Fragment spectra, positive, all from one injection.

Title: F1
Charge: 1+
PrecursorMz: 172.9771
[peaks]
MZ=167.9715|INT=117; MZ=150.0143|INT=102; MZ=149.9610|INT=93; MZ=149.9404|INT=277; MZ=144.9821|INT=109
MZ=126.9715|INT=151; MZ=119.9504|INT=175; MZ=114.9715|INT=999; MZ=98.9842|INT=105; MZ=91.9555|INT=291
Likely inorganic or metal-containing ion. (p = 0.80). Eluted at 0.7 min.

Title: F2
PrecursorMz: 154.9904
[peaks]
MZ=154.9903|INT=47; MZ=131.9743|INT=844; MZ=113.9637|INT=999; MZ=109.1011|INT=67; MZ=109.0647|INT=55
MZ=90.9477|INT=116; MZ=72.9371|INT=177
Likely inorganic or metal-containing ion. (p = 0.80). Eluted at 0.7 min.

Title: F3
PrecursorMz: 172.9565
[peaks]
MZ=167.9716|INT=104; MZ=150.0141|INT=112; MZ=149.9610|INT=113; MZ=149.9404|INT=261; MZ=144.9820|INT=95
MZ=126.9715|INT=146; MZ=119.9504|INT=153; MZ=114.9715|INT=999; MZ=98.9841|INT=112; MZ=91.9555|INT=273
Likely inorganic or metal-containing ion. (p = 0.80). Eluted at 0.7 min.

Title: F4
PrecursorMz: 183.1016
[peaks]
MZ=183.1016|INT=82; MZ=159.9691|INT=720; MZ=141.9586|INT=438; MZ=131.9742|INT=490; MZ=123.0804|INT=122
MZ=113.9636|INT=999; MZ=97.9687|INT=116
Composition C10H15O3+; not identified further. A better scan would help confirm this. Some main peaks are unassigned, so the spectrum may be mixed. Eluted at 0.7 min.

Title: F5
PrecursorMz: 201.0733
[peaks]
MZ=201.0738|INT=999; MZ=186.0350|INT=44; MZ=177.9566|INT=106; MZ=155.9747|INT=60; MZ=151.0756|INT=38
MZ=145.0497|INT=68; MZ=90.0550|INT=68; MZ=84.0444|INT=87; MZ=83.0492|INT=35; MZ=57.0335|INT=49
By mass alone: 145.0497 C6H9O4+, 90.0550 C3H8NO2+, 84.0444 C4H6NO+, 57.0335 C3H5O+. Eluted at 1.3 min.

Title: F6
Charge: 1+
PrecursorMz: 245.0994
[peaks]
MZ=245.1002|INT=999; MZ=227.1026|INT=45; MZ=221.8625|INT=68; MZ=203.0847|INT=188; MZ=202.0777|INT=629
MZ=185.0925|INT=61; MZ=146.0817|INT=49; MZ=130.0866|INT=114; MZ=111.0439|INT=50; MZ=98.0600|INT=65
Best ion formula, uncertain: C9H18NaO6+. The call may need more than this one scan. Eluted at 1.4 min.

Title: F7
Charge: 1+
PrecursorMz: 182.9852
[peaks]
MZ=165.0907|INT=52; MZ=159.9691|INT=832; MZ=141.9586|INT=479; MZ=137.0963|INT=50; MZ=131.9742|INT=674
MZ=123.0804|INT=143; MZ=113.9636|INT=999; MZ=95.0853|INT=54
Likely inorganic or metal-containing ion. A better scan would help confirm this. (p = 0.78). Eluted at 1.4 min.

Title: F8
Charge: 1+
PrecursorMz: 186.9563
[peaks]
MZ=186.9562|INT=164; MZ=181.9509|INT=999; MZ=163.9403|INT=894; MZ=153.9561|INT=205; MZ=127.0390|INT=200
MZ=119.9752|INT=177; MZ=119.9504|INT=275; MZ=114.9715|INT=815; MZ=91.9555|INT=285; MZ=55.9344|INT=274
Likely inorganic or metal-containing ion. (p = 0.80). Eluted at 2.0 min.

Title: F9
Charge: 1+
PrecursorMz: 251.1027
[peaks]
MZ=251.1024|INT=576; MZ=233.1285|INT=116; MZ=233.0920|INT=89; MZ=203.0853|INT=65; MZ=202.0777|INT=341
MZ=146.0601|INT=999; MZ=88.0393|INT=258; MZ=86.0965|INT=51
Likely formula C12H14N2O4 ([M+H]+, ion C12H15N2O4+). (p = 0.75). Eluted at 2.1 min.
Chance of each structure for C12H14N2O4 [M+H]+: COC(=O)C(N)CC1(O)C(=O)Nc2ccccc21 (in silico): 0.10; none of these: 0.90
Peaks: 251.1024: precursor; 233.0920: C12H13N2O3+; 146.0601: C9H8NO+; 88.0393: C3H6NO2+

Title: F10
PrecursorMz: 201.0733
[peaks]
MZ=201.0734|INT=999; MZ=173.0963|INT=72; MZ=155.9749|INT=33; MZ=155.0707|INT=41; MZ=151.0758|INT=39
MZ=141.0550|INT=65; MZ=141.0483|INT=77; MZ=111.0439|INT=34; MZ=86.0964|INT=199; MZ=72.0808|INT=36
No confident match or formula. Eluted at 2.1 min.

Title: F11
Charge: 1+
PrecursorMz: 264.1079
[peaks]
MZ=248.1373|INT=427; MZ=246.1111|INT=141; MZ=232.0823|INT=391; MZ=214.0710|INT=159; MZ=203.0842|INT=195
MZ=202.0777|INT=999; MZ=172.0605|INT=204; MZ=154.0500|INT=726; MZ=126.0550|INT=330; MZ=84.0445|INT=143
Best ion formula, uncertain: C10H18NO7+. (p = 0.51). Eluted at 2.2 min.
Peaks: 232.0823: C9H14NO6+; 214.0710: C9H12NO5+; 172.0605: C7H10NO4+; 154.0500: C7H8NO3+; 126.0550: C6H8NO2+; 84.0445: C4H6NO+

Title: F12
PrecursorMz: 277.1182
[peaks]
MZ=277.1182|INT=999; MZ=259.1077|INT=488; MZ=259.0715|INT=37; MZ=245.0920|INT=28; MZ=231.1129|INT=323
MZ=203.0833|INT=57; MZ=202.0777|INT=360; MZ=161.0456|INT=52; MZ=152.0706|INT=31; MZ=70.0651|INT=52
Likely formula C14H16N2O4 ([M+H]+, ion C14H17N2O4+). A better scan would help confirm this. (p = 0.73). Eluted at 2.2 min.
Peaks: 277.1182: precursor; 259.1077: C14H15N2O3+; 245.0920: C13H13N2O3+; 231.1129: C13H15N2O2+; 152.0706: C8H10NO2+; 70.0651: C4H8N+

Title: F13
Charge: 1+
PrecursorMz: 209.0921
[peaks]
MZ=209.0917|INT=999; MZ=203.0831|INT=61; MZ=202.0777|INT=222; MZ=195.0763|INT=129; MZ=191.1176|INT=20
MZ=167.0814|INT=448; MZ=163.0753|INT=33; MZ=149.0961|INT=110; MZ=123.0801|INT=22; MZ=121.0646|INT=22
Best ion formula, uncertain: C10H13N2O3+. (p = 0.80). Eluted at 2.2 min.
Peaks: 209.0917: precursor; 195.0763: C9H11N2O3+; 167.0814: C8H11N2O2+; 123.0801: C8H11O+; 121.0646: C8H9O+

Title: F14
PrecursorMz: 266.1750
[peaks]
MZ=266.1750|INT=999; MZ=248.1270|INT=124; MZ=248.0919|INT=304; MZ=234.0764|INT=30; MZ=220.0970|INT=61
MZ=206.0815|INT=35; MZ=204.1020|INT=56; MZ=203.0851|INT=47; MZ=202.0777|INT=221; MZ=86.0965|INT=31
Best ion formula, uncertain: C15H24NO3+. The call may need more than this one scan. Eluted at 2.6 min.

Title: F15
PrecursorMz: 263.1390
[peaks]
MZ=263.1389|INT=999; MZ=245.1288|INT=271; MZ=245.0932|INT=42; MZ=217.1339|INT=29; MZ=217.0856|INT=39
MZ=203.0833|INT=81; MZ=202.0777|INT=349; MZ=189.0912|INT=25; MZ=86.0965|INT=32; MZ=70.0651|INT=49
Best ion formula, uncertain: C14H19N2O3+. Eluted at 2.8 min.

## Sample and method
Listed for the study as a whole: Synechococcus, environmental samples
Acquired on: Orbitrap Exploris 480
Study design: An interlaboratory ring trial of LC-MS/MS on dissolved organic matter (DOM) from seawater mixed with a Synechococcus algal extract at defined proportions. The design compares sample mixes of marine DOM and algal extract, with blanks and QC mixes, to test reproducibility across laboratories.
Sample: method: Pos mode, MS2, Orbitrap Exploris 480, C18; material: DOM extract with medium algal extract (15 ug)
Data set: DOM Interlab Ring Trial LCMS - Lab 26
Repository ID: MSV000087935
